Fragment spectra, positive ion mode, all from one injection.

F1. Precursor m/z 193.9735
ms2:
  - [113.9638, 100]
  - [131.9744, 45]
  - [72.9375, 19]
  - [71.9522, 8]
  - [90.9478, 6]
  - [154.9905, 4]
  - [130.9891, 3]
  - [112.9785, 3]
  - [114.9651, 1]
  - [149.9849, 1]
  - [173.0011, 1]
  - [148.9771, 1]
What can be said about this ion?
Likely inorganic or metal-containing ion. Estimated probability 0.80. tR 14.4 min.

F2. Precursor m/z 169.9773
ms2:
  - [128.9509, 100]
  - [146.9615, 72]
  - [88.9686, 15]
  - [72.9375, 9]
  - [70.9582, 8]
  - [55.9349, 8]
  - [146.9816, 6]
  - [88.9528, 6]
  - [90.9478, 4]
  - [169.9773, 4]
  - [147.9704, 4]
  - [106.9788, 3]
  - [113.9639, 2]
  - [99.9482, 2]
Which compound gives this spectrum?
Likely inorganic or metal-containing ion. Estimated probability 0.80. tR 14.4 min.

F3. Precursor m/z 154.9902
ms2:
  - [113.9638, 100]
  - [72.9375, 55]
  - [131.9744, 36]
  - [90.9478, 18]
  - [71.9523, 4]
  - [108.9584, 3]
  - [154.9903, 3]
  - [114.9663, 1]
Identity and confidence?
Likely inorganic or metal-containing ion. Estimated probability 0.80. tR 14.4 min.

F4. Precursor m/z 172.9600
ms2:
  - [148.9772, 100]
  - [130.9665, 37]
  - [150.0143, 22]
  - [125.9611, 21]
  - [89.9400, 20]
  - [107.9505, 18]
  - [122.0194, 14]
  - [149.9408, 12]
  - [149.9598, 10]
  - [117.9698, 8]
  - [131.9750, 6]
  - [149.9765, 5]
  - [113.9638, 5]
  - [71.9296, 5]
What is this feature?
Likely inorganic or metal-containing ion. Estimated probability 0.80. tR 14.4 min.

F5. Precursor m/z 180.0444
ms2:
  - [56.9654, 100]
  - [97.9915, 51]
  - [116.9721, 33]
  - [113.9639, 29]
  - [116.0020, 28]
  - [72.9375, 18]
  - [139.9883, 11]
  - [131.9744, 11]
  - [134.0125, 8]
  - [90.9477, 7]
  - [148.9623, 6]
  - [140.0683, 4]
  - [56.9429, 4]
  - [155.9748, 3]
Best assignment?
Reads as calcium adduct ion (CaC6H10N3O+). Estimated probability 0.94. tR 14.5 min.

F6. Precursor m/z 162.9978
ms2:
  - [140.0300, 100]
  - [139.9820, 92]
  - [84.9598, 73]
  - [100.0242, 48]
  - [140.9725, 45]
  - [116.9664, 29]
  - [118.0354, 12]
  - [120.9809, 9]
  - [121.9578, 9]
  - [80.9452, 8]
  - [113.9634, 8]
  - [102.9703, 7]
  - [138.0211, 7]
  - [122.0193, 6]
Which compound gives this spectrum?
Likely inorganic or metal-containing ion. Estimated probability 0.80. tR 14.5 min.

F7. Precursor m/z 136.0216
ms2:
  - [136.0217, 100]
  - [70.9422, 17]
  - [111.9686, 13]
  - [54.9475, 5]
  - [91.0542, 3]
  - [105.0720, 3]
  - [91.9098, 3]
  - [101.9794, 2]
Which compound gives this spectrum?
Likely inorganic or metal-containing ion. This scan alone may not settle the call. Estimated probability 0.78. tR 14.5 min.

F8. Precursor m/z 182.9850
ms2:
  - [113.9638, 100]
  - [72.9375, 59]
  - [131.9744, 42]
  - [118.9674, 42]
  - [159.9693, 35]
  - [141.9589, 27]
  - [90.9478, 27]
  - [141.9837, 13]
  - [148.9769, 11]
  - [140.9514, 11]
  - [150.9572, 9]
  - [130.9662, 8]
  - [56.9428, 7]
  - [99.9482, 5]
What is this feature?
Likely inorganic or metal-containing ion. Estimated probability 0.80. tR 14.5 min.

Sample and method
MS platform: Q Exactive
Run type: blank
Project: ONR Primary - Rat - fecal
MassIVE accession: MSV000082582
